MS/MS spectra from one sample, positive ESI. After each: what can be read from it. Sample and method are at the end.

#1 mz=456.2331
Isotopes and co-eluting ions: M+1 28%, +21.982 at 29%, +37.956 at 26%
86.0985 | 77 [C5H12N+] / 104.1101 | 360 / 114.0974 | 51 / 152.0581 | 51 [C4H10NO5+] / 184.0737 | 999 [C5H15NO4P+] /
210.1451 | 77 / 228.1566 | 77 / 355.2206 | 51 / 438.2212 | 151 / 456.2352 | 209 [precursor]
Result: Tentatively the lipid LPC 11:1;O2 (C19H38NO9P, [M+H]+). (p = 0.84). RT = 5.3 min

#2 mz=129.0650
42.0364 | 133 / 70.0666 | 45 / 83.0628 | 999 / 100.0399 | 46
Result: The ion is C5H9N2O2+. Possibly formed in the source. RT = 5.4 min

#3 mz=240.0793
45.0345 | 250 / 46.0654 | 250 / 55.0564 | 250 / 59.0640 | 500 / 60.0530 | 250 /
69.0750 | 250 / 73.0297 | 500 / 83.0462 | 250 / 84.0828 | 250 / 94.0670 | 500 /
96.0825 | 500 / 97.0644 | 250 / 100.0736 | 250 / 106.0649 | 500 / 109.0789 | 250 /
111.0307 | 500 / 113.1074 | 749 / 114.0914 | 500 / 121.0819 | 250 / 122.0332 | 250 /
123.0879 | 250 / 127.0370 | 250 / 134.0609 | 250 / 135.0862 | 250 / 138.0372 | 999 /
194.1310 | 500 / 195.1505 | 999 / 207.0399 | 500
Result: Fragments with one fitting formula: 113.1074 C6H13N2+, 96.0825 C6H10N+, 94.0670 C6H8N+, 84.0828 C5H10N+, 73.0297 C3H5O2+, 46.0654 C2H8N+, 45.0345 C2H5O+. Commonly read as 84.0828 (lysine or pipecolate immonium), though other structures fit. Formula: undetermined. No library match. RT = 5.3 min

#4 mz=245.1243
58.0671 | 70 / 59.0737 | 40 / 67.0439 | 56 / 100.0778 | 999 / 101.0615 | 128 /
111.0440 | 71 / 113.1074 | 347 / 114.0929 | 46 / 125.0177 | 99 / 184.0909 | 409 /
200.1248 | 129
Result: Fragments with one fitting formula: 113.1074 C6H13N2+, 100.0778 C5H10NO+, 58.0671 C3H8N+. Formula: undetermined. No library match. RT = 5.3 min

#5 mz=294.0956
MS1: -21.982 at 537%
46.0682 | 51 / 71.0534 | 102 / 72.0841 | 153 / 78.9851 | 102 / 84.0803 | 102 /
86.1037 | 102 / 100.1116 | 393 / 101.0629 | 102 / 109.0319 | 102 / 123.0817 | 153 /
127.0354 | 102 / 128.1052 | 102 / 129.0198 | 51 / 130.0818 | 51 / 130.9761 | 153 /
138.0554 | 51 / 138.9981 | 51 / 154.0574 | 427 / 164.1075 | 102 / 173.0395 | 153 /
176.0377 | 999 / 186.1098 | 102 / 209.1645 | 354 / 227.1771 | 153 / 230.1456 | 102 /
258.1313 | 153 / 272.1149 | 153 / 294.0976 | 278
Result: Fragments with one fitting formula: 100.1116 C6H14N+, 84.0803 C5H10N+. Formula: undetermined. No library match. RT = 5.4 min

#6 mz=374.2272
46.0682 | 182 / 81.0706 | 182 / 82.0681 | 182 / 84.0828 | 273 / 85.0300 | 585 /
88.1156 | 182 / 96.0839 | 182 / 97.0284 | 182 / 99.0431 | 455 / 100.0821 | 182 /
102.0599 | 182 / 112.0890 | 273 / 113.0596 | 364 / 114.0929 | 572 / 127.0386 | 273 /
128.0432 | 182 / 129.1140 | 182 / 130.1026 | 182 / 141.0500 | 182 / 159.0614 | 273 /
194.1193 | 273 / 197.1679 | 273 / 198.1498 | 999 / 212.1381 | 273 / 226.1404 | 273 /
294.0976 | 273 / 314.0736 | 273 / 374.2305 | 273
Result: Fragments with one fitting formula: 85.0300 C4H5O2+, 84.0828 C5H10N+, 81.0706 C6H9+. Commonly read as 84.0828 (lysine or pipecolate immonium), though other structures fit. Candidate ion formulas, none certain: C17H32N3O6+ (score 0.11, explains 77%). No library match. RT = 5.4 min

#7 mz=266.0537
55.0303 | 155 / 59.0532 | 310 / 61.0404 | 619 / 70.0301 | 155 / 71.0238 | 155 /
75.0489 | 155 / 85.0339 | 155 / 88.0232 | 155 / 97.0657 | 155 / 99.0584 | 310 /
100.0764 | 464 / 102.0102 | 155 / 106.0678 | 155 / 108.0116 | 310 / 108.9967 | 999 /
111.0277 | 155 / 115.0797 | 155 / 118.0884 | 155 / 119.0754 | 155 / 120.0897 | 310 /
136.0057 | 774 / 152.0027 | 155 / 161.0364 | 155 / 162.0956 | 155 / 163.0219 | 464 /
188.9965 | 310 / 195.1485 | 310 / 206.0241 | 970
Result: Fragments with one fitting formula: 118.0884 C5H12NO2+, 71.0238 C2H3N2O+, 70.0301 C3H4NO+, 55.0303 C2H3N2+. Candidate ion formulas, none certain: C7H13N3O6P+ (score 0.19, explains 68%). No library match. RT = 5.3 min

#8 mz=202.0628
56.0546 | 54 / 57.0723 | 41 / 67.0428 | 54 / 68.0510 | 41 [C4H6N+] / 69.0761 | 41 /
71.0877 | 54 / 82.0554 | 77 / 83.0654 | 41 / 86.0646 | 68 / 95.0631 | 41 /
98.0081 | 90 [C4H4NS+] / 100.0230 | 41 [C4H6NS+] / 108.0685 | 41 / 112.0205 | 41 / 113.0207 | 41 /
114.0929 | 68 [C6H12NO+ (loss of CN2OS)] / 127.0338 | 212 [C5H7N2S+ (loss of C2H5NO2)] / 128.0400 | 999 / 129.0277 | 161 / 139.0345 | 110 [C6H7N2S+ (loss of CH5NO2)] /
141.0483 | 207 [C6H9N2S+ (loss of CH3NO2)] / 156.1400 | 212 / 167.0312 | 41 / 185.0416 | 41
Result: Tentative composition C7H12N3O2S+. This spectrum alone may not be enough to confirm it. (p = 0.62). RT = 5.3 min.
Candidates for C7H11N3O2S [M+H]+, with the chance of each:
  Ovothiol A, Cn1cnc(S)c1CC(N)C(=O)O: 0.29
  Cn1cnc(CC(N)C(=O)O)c1S: 0.05
  Cn1c(CC(N)C(=O)O)c[nH]c1=S: 0.03
  other: 0.63

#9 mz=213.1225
57.0702 | 67 [C4H9+] / 60.0835 | 67 / 68.0499 | 134 [C4H6N+] / 69.0609 | 67 / 70.0665 | 999 [C4H8N+] /
79.0538 | 67 [C6H7+] / 82.0668 | 134 [C5H8N+] / 83.0462 | 67 / 84.0854 | 67 / 85.0144 | 201 /
95.0645 | 67 / 96.0701 | 67 / 100.0820 | 393 / 107.0629 | 67 / 108.0832 | 67 [C7H10N+] /
109.0818 | 134 / 110.0806 | 134 / 111.0588 | 134 / 112.1128 | 67 [C7H14N+] / 116.0707 | 134 [C5H10NO2+ (loss of C5H7NO)] /
125.0209 | 67 / 127.0322 | 67 / 128.0718 | 134 [C6H10NO2+ (loss of C4H7NO)] / 131.0162 | 67 / 150.0736 | 67 /
151.0478 | 67 / 154.1254 | 134 [C9H16NO+ (loss of CHNO2)] / 167.0258 | 67
Result: Tentative composition C10H17N2O3+. Likely class: Carboxylic acids and derivatives. (p = 0.83). RT = 5.3 min

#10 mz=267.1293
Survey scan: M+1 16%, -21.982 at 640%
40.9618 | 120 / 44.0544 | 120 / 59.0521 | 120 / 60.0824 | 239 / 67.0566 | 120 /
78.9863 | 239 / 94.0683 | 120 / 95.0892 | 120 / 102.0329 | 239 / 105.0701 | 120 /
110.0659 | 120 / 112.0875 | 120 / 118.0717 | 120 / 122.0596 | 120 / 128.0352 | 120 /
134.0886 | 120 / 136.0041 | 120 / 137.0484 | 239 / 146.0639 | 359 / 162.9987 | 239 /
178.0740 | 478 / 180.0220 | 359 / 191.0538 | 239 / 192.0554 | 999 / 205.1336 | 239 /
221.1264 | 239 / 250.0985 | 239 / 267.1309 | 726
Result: Losses from the precursor: CH2O2 to 221.1264. Fragments with one fitting formula: 60.0824 C3H10N+. Formula: undetermined. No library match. RT = 5.4 min

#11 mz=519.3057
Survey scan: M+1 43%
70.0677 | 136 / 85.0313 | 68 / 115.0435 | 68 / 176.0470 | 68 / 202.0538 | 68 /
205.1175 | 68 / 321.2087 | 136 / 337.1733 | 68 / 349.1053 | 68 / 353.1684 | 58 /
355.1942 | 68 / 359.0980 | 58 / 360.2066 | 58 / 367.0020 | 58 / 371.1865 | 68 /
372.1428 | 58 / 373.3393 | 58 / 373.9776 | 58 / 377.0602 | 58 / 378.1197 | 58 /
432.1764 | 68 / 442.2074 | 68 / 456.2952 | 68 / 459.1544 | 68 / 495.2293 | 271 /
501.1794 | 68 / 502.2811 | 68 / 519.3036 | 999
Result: Losses from the precursor: NH3 to 502.2811. Formula: undetermined. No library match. RT = 5.3 min

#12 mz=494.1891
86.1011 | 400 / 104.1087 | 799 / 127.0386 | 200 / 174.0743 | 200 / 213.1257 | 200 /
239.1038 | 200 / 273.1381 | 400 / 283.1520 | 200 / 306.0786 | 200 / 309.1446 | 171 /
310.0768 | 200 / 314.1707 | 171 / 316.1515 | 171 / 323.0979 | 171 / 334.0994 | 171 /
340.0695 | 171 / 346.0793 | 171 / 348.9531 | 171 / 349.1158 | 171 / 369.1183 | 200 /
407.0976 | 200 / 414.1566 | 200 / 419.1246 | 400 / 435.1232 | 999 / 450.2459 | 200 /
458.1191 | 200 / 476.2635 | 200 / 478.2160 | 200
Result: Tentative composition C19H38KNO9P+. This ion alone may not settle the call. RT = 5.3 min

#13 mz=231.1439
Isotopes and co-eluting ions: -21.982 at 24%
55.0574 | 119 / 57.0362 | 175 / 60.0596 | 177 / 69.0715 | 328 [C5H9+] / 70.0677 | 999 /
71.0546 | 119 / 72.0829 | 278 [C4H10N+] / 74.0262 | 162 / 83.0526 | 389 / 86.0620 | 947 [C4H8NO+] /
95.0645 | 72 / 100.0764 | 524 [C5H10NO+] / 109.0774 | 654 [C6H9N2+] / 111.0470 | 387 / 112.0860 | 119 /
114.0899 | 275 / 115.0873 | 144 [C5H11N2O+] / 116.0708 | 460 [C5H10NO2+] / 127.0307 | 189 / 128.0734 | 255 /
139.0329 | 96 / 150.0909 | 119 / 158.0934 | 268 [C6H12N3O2+ (loss of C3H7NO)] / 168.1391 | 338 / 170.1568 | 119 /
172.0962 | 254 / 175.1142 | 203 / 186.1482 | 386
Result: Tentative composition C9H19N4O3+. This spectrum alone may not be enough to confirm it. (p = 0.76). RT = 5.4 min

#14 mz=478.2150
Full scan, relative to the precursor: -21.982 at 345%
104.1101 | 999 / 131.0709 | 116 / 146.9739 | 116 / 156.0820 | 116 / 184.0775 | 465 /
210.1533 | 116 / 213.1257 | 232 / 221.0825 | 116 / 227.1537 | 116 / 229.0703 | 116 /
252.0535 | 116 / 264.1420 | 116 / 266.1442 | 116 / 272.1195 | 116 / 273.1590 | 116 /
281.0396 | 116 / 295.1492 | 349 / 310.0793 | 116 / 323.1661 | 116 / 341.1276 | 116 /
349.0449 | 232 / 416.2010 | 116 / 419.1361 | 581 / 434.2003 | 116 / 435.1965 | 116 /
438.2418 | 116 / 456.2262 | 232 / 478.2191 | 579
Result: Tentative composition C19H38NNaO9P+. This ion alone may not settle the call. RT = 5.3 min

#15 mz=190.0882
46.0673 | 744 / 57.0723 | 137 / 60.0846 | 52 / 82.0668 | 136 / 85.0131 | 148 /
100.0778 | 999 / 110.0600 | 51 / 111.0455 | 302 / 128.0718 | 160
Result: Fragments with one fitting formula: 82.0668 C5H8N+. Formula: undetermined. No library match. RT = 5.3 min

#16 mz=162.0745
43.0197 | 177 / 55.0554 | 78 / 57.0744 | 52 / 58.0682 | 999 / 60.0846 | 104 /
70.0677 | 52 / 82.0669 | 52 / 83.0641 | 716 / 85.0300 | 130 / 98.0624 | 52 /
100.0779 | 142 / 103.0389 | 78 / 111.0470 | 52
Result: Fragments with one fitting formula: 103.0389 C4H7O3+. Formula: undetermined. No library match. RT = 5.4 min

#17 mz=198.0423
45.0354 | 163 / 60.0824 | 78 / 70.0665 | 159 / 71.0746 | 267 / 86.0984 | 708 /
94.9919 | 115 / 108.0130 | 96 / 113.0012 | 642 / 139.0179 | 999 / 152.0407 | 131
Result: Tentative composition C5H12NO5S+. This spectrum alone may not be enough to confirm it. Some main peaks are unassigned, so the spectrum may be mixed. RT = 5.4 min

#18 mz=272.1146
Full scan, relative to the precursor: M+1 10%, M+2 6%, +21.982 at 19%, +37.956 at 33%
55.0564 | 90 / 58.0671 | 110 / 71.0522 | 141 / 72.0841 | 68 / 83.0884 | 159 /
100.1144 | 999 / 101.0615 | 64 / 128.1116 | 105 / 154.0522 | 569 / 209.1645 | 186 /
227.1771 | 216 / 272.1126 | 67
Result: Fragments with one fitting formula: 100.1144 C6H14N+, 58.0671 C3H8N+. Candidate ion formulas, none certain: C9H22NO6S+ (score 0.14, explains 43%). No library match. RT = 5.4 min

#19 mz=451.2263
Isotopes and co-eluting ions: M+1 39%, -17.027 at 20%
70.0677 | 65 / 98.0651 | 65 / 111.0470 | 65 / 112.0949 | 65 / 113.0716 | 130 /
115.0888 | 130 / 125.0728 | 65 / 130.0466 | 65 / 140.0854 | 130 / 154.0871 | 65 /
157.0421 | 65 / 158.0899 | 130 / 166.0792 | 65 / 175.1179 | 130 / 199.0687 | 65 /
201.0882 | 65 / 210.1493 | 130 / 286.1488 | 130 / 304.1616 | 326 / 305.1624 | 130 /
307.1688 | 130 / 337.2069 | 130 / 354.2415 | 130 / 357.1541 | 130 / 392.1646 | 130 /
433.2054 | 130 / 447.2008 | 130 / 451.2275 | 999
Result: Fragments with one fitting formula: 115.0888 C5H11N2O+. Formula: undetermined. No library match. RT = 5.4 min

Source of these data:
Organism or sample type: Haliotis discus hannai
MS platform: ABI Sciex 5600 TripleTOF
Study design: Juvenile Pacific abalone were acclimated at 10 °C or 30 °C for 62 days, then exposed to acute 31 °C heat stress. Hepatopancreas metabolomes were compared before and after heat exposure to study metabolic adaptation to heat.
Treatment: 31 °C acute heat for 3 hours
Acclimation: 30 °C for 62 days
Method: positive ion mode, HILIC
Material: hepatopancreas
Sample: chromatography: HILIC; Acquity UPLC BEH Amide (100 x 2.1mm, 1.7µm)
Project: Metabolomics Adaptation of Juvenile Pacific Abalone Haliotis discus hannai to Heat Stress
